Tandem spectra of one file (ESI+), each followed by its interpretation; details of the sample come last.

dict(title=1, precursor=351.2378, z="1+", ions=[(101.0592, 999, "C5H9O2+"), (140.8282, 50), (269.9197, 55), (278.2101, 81)])
-> Tentative composition C17H35O7+. Eluted at 743 s.

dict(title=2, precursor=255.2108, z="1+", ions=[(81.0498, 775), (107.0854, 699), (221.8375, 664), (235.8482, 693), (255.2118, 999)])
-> The ion is C19H27+. A better scan would help confirm this. Eluted at 749 s.

dict(title=3, precursor=409.2798, z="1+", ions=[(101.0592, 999, "C5H9O2+"), (148.4950, 69), (148.5167, 105), (148.5278, 65), (149.6023, 52), (153.7835, 56), (157.7231, 70), (173.5028, 122), (211.7167, 53)])
-> Tentative composition C20H41O8+. A better scan would help confirm this. Eluted at 786 s.

dict(title=4, precursor=402.1335, z="1+", ions=[(121.0280, 589, "C7H5O2+"), (204.0654, 65, "C11H10NO3+"), (282.1125, 999, "C17H16NO3+"), (296.0553, 211, "C16H10NO5+"), (375.9472, 52), (402.1343, 217, "C24H20NO5+ precursor")])
-> Tentative composition C24H20NO5+. Eluted at 788 s.
Ranked candidates for C24H19NO5 [M+H]+: COc1ccc(C(C#N)=Cc2ccc(OC(=O)C=Cc3ccco3)cc2)cc1OC (0.20); something else (0.80)

dict(title=5, precursor=275.0916, z="1+", ions=[(124.1117, 193), (154.8125, 58), (171.1127, 68), (229.0876, 66), (257.0806, 999, "C15H13O4+ (loss of H2O)")])
-> Likely formula C15H14O5 ([M+H]+, ion C15H15O5+). Eluted at 794 s.
Ranked candidates for C15H14O5 [M+H]+: (R)Semivioxanthin, COc1cc(O)c2c(O)c3c(cc2c1)CC(C)OC3=O (0.37); something else (0.63)

dict(title=6, precursor=353.2800, z="1+", ions=[(83.0858, 26), (99.0431, 23), (124.1120, 33), (126.1274, 39), (152.1058, 32), (157.1556, 33), (204.1697, 24), (246.2225, 41), (264.2321, 999, "C17H30NO+ (loss of C3H7NO2)"), (264.2641, 57), (291.2437, 95), (292.2277, 267), (335.2697, 262)])
-> Likely formula C20H36N2O3 ([M+H]+, ion C20H37N2O3+). Eluted at 809 s.
Ranked candidates for C20H36N2O3 [M+H]+: C=C(CC1CC(=O)N(CCNCCO)C1=O)CC(C)(C)CC(C)(C)C (0.08); CCCCCCc1cc(CCCCCCCCC(=O)NCCO)on1 (in silico) (0.03); something else (0.89)

dict(title=7, precursor=484.2543, z="1+", ions=[(95.0850, 362, "C7H11+"), (101.0592, 836, "C5H9O2+"), (107.0851, 127, "C8H11+"), (109.1009, 208, "C8H13+"), (119.0852, 222, "C9H11+"), (121.1008, 157, "C9H13+"), (131.0850, 176, "C10H11+"), (133.1005, 182, "C10H13+"), (137.0957, 436, "C9H13O+"), (145.1007, 144, "C11H13+"), (147.1168, 142, "C11H15+"), (159.1165, 114, "C12H15+"), (173.1323, 128, "C13H17+"), (229.1960, 115), (247.2056, 147, "C17H27O+"), (257.1898, 233, "C18H25O+"), (275.2005, 999, "C18H27O2+"), (293.2111, 504, "C18H29O3+")])
-> Tentative composition C24H38NO9+. Eluted at 832 s.

dict(title=8, precursor=309.2061, z="1+", ions=[(81.0696, 64, "C6H9+"), (93.0697, 86, "C7H9+"), (95.0854, 90, "C7H11+"), (97.0514, 71), (109.1007, 252, "C8H13+"), (119.0851, 79, "C9H11+"), (123.0436, 193, "C7H7O2+"), (135.0799, 62, "C9H11O+"), (151.1114, 80, "C10H15O+"), (165.0905, 513, "C10H13O2+"), (179.1067, 73, "C11H15O2+"), (193.1223, 278, "C12H17O2+"), (210.7805, 51), (263.2007, 205), (287.3233, 59), (291.1955, 999, "C18H27O3+ (loss of H2O)"), (309.2063, 176, "C18H29O4+ precursor")])
-> Tentatively the lipid FA 18:4;O2 (C18H28O4, [M+H]+). Eluted at 838 s.

dict(title=9, precursor=295.2269, z="1+", ions=[(81.0330, 228, "C5H5O+"), (81.0695, 507, "C6H9+"), (83.0488, 203, "C5H7O+"), (91.0538, 172, "C7H7+"), (93.0695, 722, "C7H9+"), (95.0487, 420, "C6H7O+"), (95.0851, 564, "C7H11+"), (97.0644, 176, "C6H9O+"), (99.0800, 220, "C6H11O+"), (105.0694, 205, "C8H9+"), (107.0851, 419, "C8H11+"), (109.1007, 483, "C8H13+"), (119.0850, 301, "C9H11+"), (121.1006, 324, "C9H13+"), (135.1164, 185, "C10H15+"), (137.0956, 400, "C9H13O+"), (151.1114, 999, "C10H15O+"), (277.2159, 357, "C18H29O2+ (loss of H2O)")])
-> Likely formula C18H30O3 ([M+H]+, ion C18H31O3+). Class: Fatty Acyls. Eluted at 855 s.

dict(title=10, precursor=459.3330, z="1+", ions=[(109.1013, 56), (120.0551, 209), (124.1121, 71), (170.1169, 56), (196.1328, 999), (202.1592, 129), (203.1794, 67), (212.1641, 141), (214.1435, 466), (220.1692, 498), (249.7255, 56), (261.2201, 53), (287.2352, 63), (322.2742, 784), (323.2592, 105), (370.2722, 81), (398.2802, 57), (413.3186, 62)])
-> Small ions: 170.1169 C9H16NO2+, 124.1121 C8H14N+, 120.0551 C6H6N3+. No confident formula. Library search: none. Eluted at 901 s.

dict(title=11, precursor=548.3433, z="1+", ions=[(81.0699, 407, "C6H9+"), (95.0855, 420, "C7H11+"), (97.1011, 138, "C7H13+"), (109.1012, 419, "C8H13+"), (121.1011, 253, "C9H13+"), (123.1168, 289, "C9H15+"), (133.1012, 219, "C10H13+"), (135.1169, 206, "C10H15+"), (137.1325, 182, "C10H17+"), (147.1169, 192, "C11H15+"), (149.1325, 231, "C11H17+"), (161.1326, 343, "C12H17+"), (163.1483, 267, "C12H19+"), (165.1639, 139, "C12H21+"), (175.1483, 283, "C13H19+"), (245.2266, 981), (263.2372, 999), (337.2740, 818)])
-> Likely formula C27H46O10 ([M+NH4]+, ion C27H50NO10+). Class: Fatty Acyls. Eluted at 937 s.

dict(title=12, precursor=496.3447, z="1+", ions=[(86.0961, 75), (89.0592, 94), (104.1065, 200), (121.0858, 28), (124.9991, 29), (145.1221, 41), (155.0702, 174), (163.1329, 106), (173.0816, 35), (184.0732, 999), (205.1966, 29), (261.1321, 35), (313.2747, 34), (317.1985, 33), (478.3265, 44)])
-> Small ions: 155.0702 C8H11O3+, 104.1065 C5H14NO+, 89.0592 C4H9O2+, 86.0961 C5H12N+. Possible markers: 104.1065 (choline). No confident formula. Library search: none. Eluted at 952 s.

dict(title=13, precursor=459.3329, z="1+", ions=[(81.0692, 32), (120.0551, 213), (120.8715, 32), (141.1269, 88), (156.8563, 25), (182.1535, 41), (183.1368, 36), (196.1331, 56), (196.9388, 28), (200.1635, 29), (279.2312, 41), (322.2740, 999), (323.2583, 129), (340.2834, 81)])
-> Small ions: 141.1269 C9H17O+, 120.0551 C6H6N3+. No confident formula. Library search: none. Eluted at 954 s.

dict(title=14, precursor=416.2910, z="1+", ions=[(81.0695, 115, "C6H9+"), (93.0695, 29), (95.0852, 34), (97.1007, 52, "C7H13+"), (120.0442, 176, "C7H6NO+"), (120.0551, 999, "C6H6N3+"), (121.1007, 58, "C9H13+"), (123.0801, 30), (123.1164, 70, "C9H15+"), (125.0956, 48, "C8H13O+"), (134.0598, 42, "C8H8NO+"), (136.0387, 34), (141.1270, 147, "C9H17O+"), (204.1378, 35), (214.1222, 47, "C14H16NO+"), (220.1694, 76, "C14H22NO+"), (232.1328, 131, "C14H18NO2+"), (232.1693, 65, "C15H22NO+")])
-> Likely formula C24H37N3O3 ([M+H]+, ion C24H38N3O3+). Eluted at 962 s.

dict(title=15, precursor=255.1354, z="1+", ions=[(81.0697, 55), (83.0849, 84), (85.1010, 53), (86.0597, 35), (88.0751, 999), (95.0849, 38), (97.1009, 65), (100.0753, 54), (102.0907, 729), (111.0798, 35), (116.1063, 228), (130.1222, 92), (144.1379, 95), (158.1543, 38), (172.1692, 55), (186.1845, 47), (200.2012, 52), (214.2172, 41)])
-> Small ions: 144.1379 C8H18NO+, 130.1222 C7H16NO+, 116.1063 C6H14NO+, 102.0907 C5H12NO+, 100.0753 C5H10NO+, 97.1009 C7H13+, 88.0751 C4H10NO+, 85.1010 C6H13+, 83.0849 C6H11+, 81.0697 C6H9+. No confident formula. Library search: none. Eluted at 984 s.

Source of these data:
Species: Sorghum bicolor
Acquired on: Orbitrap Fusion
Preparation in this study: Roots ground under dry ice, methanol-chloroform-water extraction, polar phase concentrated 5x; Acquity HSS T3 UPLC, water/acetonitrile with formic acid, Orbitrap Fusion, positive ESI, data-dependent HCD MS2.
This injection: strain: accession PI56; material: root; method: HSS T3 reversed-phase LC, positive ESI, Orbitrap Fusion
Study: Sorghum Root Metabolomics
